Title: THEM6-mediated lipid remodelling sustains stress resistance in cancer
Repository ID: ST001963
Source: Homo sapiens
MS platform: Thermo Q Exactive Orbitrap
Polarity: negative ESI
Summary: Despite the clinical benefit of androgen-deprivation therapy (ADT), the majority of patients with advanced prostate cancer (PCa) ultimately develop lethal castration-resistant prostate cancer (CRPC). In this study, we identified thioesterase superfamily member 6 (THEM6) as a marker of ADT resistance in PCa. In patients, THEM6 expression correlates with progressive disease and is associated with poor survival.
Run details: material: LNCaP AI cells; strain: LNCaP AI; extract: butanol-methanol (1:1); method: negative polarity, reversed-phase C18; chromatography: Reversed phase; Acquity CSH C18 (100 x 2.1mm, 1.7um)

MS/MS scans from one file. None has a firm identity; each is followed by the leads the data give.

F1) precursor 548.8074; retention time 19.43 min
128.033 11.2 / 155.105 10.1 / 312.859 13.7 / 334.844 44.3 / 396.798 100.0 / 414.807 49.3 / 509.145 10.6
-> Reads as inorganic or metal-containing ion. Confidence 0.80.

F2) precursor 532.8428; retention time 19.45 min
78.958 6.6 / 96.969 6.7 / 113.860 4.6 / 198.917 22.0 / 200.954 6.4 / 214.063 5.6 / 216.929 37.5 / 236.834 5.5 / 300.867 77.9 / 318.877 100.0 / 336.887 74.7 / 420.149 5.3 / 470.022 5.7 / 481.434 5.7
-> Reads as inorganic or metal-containing ion. Confidence 0.80.

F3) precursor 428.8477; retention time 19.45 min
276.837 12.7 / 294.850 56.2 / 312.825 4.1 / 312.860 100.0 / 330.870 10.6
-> Reads as inorganic or metal-containing ion. Confidence 0.80.
